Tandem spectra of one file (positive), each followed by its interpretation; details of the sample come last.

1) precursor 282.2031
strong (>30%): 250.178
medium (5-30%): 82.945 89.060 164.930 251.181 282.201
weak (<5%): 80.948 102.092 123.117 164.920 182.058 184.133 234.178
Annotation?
Precursor loses CH4O to 250.178. Low-mass fragments fit 89.060 C4H9O2+. No formula scored well. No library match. tR 1.4 min.

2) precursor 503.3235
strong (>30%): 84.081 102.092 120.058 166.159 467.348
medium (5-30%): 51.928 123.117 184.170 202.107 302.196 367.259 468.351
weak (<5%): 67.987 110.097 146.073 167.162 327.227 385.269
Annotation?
Precursor loses HCl to 467.348. Low-mass fragments fit 166.159 C11H20N+, 102.092 C5H12NO+, 84.081 C5H10N+. Commonly read as 84.081 (lysine or pipecolate immonium), though other structures fit. No formula scored well. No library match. tR 1.4 min.

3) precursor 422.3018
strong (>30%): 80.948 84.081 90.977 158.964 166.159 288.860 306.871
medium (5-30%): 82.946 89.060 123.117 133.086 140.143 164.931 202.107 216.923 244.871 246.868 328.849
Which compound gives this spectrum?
Best ion formula, uncertain: C23H45KNO3+. This ion alone may not settle the call. Much of the strong signal is not assigned to this ion. tR 1.4 min.

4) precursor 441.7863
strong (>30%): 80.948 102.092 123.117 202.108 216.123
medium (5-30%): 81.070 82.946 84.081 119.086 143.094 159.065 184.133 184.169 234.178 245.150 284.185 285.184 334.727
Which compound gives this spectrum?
Low-mass fragments fit 119.086 C9H11+, 102.092 C5H12NO+, 84.081 C5H10N+, 81.070 C6H9+. Commonly read as 84.081 (lysine or pipecolate immonium), though other structures fit. No formula scored well. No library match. tR 1.3 min.

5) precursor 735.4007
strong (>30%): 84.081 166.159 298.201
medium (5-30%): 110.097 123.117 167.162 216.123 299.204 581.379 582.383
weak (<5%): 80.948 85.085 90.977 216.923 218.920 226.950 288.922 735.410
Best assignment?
Low-mass fragments fit 166.159 C11H20N+, 110.097 C7H12N+, 84.081 C5H10N+. Commonly read as 84.081 (lysine or pipecolate immonium), though other structures fit. No formula scored well. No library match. tR 1.3 min.

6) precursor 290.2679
strong (>30%): 290.269 [C16H36NO3+ precursor]
medium (5-30%): 90.977 132.102 [C6H14NO2+ (C10H22O lost)] 150.112 [C6H16NO3+ (C10H20 lost)] 228.232 [C14H30NO+ (C2H6O2 lost)]
weak (<5%): 57.071 80.948 88.076 [C4H10NO+] 102.092 [C5H12NO+ (C11H24O2 lost)] 114.092 123.117 164.920 204.923 220.935 229.235 246.242 [C14H32NO2+ (C2H4O lost)] 250.915 272.258 [C16H34NO2+ (H2O lost)]
Annotation?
Tentatively decyl-tris(2-hydroxyethyl)azanium, CCCCCCCCCC[N+](CCO)(CCO)CCO or a related isomer (C16H36NO3, [M]+). tR 1.4 min.
Ranked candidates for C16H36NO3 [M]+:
  decyl-tris(2-hydroxyethyl)azanium, CCCCCCCCCC[N+](CCO)(CCO)CCO: 53%
  other: 47%

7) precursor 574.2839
strong (>30%): 123.117 159.065 [C7H11O4+] 216.123 [C10H18NO4+] 360.165 [C16H26NO8+]
medium (5-30%): 81.071 [C6H9+] 84.081 [C5H10N+] 102.092 [C5H12NO+] 115.039 [C5H7O3+] 217.126 242.139 [C12H20NO4+] 361.168
weak (<5%): 80.948 99.045 124.120 145.049 [C6H9O4+] 160.069 176.092 [C7H14NO4+] 196.865
Best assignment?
Best ion formula, uncertain: C27H44NO12+. tR 1.3 min.

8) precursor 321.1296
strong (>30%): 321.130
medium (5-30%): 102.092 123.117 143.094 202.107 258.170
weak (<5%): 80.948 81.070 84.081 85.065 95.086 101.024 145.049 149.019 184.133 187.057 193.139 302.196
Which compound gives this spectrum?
Low-mass fragments fit 102.092 C5H12NO+, 101.024 C4H5O3+, 95.086 C7H11+, 85.065 C5H9O+, 84.081 C5H10N+, 81.070 C6H9+. Commonly read as 84.081 (lysine or pipecolate immonium), though other structures fit. No formula scored well. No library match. tR 1.3 min.

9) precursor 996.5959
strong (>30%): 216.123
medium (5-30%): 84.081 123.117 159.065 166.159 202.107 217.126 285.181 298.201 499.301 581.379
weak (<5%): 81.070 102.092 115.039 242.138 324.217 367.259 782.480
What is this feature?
Low-mass fragments fit 166.159 C11H20N+, 84.081 C5H10N+. Commonly read as 84.081 (lysine or pipecolate immonium), though other structures fit. No formula scored well. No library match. tR 1.3 min.

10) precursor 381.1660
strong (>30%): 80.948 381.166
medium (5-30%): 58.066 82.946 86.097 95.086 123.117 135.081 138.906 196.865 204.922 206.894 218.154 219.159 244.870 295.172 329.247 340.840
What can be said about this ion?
Low-mass fragments fit 135.081 C9H11O+, 95.086 C7H11+, 86.097 C5H12N+, 58.066 C3H8N+. No formula scored well. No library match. tR 1.4 min.

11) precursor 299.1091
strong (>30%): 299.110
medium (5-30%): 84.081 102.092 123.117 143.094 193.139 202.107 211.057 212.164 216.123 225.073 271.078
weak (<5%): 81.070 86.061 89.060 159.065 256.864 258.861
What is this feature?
Precursor loses C2H4 to 271.078. Low-mass fragments fit 89.060 C4H9O2+, 86.061 C4H8NO+, 84.081 C5H10N+, 81.070 C6H9+. Commonly read as 89.060 (polyethylene glycol unit), 84.081 (lysine or pipecolate immonium), though other structures fit. No formula scored well. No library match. tR 1.4 min.

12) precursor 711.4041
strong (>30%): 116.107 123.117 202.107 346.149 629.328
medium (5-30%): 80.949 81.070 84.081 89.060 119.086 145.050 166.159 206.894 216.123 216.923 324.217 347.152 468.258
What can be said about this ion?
Low-mass fragments fit 166.159 C11H20N+, 119.086 C9H11+, 116.107 C6H14NO+, 89.060 C4H9O2+, 84.081 C5H10N+, 81.070 C6H9+. Commonly read as 84.081 (lysine or pipecolate immonium), though other structures fit. No formula scored well. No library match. tR 1.4 min.

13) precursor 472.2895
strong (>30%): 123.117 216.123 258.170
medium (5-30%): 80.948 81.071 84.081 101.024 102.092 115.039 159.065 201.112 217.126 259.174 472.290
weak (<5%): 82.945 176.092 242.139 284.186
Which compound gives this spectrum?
Candidate ion formulas, none certain: C24H42NO8+ (score 0.68, explains 78%). If C24H42NO8+: peaks explained: 284.186 C15H26NO4+, 258.170 C13H24NO4+, 242.139 C12H20NO4+, 216.123 C10H18NO4+, 201.112 C10H17O4+, 176.092 C7H14NO4+, 159.065 C7H11O4+, 115.039 C5H7O3+, 101.024 C4H5O3+, 81.071 C6H9+. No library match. tR 1.4 min.

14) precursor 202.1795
strong (>30%): 102.092 [C5H12NO+ (C6H12O lost)] 202.180 [C11H24NO2+ precursor]
medium (5-30%): 62.061 [C2H8NO+ (C9H16O lost)]
weak (<5%): 84.081 85.065 [C5H9O+ (C6H15NO lost)] 103.095 123.117 145.050 146.117 [C7H16NO2+ (C4H8 lost)]
Identity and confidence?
Likely 4-Hydroxy-1-(2-hydroxyethyl)-2,2,6,6-tetramethylpiperidine, CC1(C)CC(O)CC(C)(C)N1CCO (C11H23NO2, [M+H]+). Likely class: Piperidines. tR 1.3 min.
Ranked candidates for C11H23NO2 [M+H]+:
  4-Hydroxy-1-(2-hydroxyethyl)-2,2,6,6-tetramethylpiperidine, CC1(C)CC(O)CC(C)(C)N1CCO: 78%
  1-(2-hydroxyethyl)-2,2,5,6-tetramethylpiperidin-4-ol, CC1C(O)CC(C)(C)N(CCO)C1C: 4%
  1-(2-hydroxyethyl)-2,2,5,5-tetramethylpiperidin-4-ol, CC1(C)CN(CCO)C(C)(C)CC1O: 4%
  other: 14%

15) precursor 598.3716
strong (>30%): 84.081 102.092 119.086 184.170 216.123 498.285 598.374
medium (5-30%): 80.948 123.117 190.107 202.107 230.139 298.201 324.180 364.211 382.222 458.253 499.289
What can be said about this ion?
Low-mass fragments fit 119.086 C9H11+, 102.092 C5H12NO+, 84.081 C5H10N+. Commonly read as 84.081 (lysine or pipecolate immonium), though other structures fit. Candidate ion formulas, none certain: C28H57NO10P+ (score 0.42, explains 93%); C35H52NO7+ (score 0.15, explains 89%). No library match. tR 1.3 min.

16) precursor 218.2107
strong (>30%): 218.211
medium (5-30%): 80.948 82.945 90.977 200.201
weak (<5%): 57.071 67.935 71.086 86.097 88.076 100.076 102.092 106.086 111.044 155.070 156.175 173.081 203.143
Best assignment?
Precursor loses H2O to 200.201. Low-mass fragments fit 106.086 C4H12NO2+, 102.092 C5H12NO+, 88.076 C4H10NO+. No formula scored well. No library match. tR 1.3 min.

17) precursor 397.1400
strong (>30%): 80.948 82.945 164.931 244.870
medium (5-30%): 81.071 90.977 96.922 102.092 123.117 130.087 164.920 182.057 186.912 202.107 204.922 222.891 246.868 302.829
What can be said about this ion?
Best ion formula, uncertain: C21H26KO5+. This ion alone may not settle the call. Much of the strong signal is not assigned to this ion. tR 1.4 min.

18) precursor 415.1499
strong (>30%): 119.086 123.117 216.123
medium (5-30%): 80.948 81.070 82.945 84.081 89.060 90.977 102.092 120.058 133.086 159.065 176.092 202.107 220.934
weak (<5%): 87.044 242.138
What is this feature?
Candidate ion formulas, none certain: C21H23N2O7+ (score 0.70, explains 77%). The first would be C21H22N2O7 as [M+H]+. If C21H23N2O7+: fragment formulas: 202.107 C9H16NO4+, 176.092 C7H14NO4+, 159.065 C7H11O4+, 133.086 C6H13O3+, 119.086 C9H11+, 102.092 C5H12NO+, 89.060 C4H9O2+, 87.044 C4H7O2+, 84.081 C5H10N+, 81.070 C6H9+. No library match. tR 1.3 min.

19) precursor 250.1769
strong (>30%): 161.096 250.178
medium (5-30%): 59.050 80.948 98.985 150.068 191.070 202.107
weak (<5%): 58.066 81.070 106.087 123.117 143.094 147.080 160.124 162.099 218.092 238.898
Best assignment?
Composition C13H25NNaO2+; not identified further. This ion alone may not settle the call. tR 1.4 min.

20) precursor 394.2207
strong (>30%): 135.080 [C9H11O+] 209.117 [C12H17O3+ (*C(C)(C)c1ccc(OCC(O)CO)cc1)]
medium (5-30%): 80.948 82.945 210.120
weak (<5%): 123.117 136.084
Best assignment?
Likely Bisphenol A bis(2,3-dihydroxypropyl) ether, CC(C)(c1ccc(OCC(O)CO)cc1)c1ccc(OCC(O)CO)cc1 (C21H28O6, [M+NH4]+). Likely class: Benzene and substituted derivatives. tR 1.3 min.
Ranked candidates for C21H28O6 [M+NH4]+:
  Bisphenol A bis(2,3-dihydroxypropyl) ether, CC(C)(c1ccc(OCC(O)CO)cc1)c1ccc(OCC(O)CO)cc1: 88%
  other: 12%

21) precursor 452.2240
strong (>30%): 84.081 [C5H10N+] 166.159 [C11H20N+] 298.201
medium (5-30%): 123.117 299.204
weak (<5%): 68.014 80.948 110.097 133.050 167.162 242.138
Identity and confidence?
Tentatively COC(=O)CCC(=O)OCCN1C(C)(C)CC(OC(=O)CCC(=O)OC)CC1(C)C (C21H35NO8, [M+Na]+). tR 1.3 min.
Ranked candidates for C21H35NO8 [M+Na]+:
  COC(=O)CCC(=O)OCCN1C(C)(C)CC(OC(=O)CCC(=O)OC)CC1(C)C: 52%
  other: 48%

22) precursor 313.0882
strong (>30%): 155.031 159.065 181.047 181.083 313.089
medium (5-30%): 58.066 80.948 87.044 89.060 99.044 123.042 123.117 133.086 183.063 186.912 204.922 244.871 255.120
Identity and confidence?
Precursor loses C5H8O4 to 181.047. Low-mass fragments fit 99.044 C5H7O2+, 89.060 C4H9O2+, 87.044 C4H7O2+, 58.066 C3H8N+. Candidate ion formulas, none certain: C10H21N2O5S2+ (score 0.09, explains 69%). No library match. tR 1.3 min.

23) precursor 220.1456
strong (>30%): 82.945 90.977 120.058 [C5H11ClN+ (C6H12O lost)] 220.146 [C11H23ClNO+ precursor]
medium (5-30%): 80.027 [C2H7ClN+ (C9H16O lost)] 85.065 [C5H9O+ (C6H14ClN lost)] 123.117 164.084 [C7H15ClNO+ (C4H8 lost)]
weak (<5%): 57.071 58.066 81.071 98.060 102.092 [C5H12NO+ (C6H11Cl lost)] 121.061 159.065 161.060 172.953 203.143
Annotation?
C11H23ClNO+; most likely C11H22ClNO as [M+H]+. No structure assigned. tR 1.4 min.
Ranked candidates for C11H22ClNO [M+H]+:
  CC1(C)CC(O)CC(C)(C)N1CCCl (in silico): 18%
  other: 82%

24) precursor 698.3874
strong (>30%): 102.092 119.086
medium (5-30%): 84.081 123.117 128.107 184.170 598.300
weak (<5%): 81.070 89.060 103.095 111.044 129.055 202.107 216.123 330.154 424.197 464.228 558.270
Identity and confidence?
Low-mass fragments fit 119.086 C9H11+, 102.092 C5H12NO+, 84.081 C5H10N+. Candidate ion formulas, none certain: C39H56NO10+ (score 0.08, explains 88%). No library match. tR 1.3 min.

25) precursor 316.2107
strong (>30%): 102.092 [C5H12NO+] 216.123 [C10H18NO4+ (C6H12O lost)] 316.212 [C16H30NO5+ precursor]
medium (5-30%): 80.948 123.117 159.065 [C7H11O4+ (C9H19NO lost)] 176.092 [C7H14NO4+ (C9H16O lost)] 217.126 266.893
weak (<5%): 62.061 81.070 82.945 85.065 103.095 115.039 [C5H7O3+] 124.120 128.107 184.170
Annotation?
Tentatively COC(=O)CCC(=O)OCCN1C(C)(C)CC(O)CC1(C)C (C16H29NO5, [M+H]+). Likely class: Fatty Acyls. tR 1.4 min.
Ranked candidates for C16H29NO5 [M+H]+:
  COC(=O)CCC(=O)OCCN1C(C)(C)CC(O)CC1(C)C: 61%
  C=C(CC(=O)OC)OOCCN1C(C)(C)CC(O)CC1(C)C: 7%
  COC(=O)CCC(=O)OCCN1C(C)(C)CCC(O)C1(C)C: 5%
  other: 27%

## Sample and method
Sample origin: Mus musculus
MS platform: Q Exactive Plus
Study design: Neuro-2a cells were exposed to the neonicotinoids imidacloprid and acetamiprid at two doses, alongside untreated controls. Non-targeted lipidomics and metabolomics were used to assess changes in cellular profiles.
Treatment: imidacloprid
Material: cells
Strain: Neuro-2a
Study: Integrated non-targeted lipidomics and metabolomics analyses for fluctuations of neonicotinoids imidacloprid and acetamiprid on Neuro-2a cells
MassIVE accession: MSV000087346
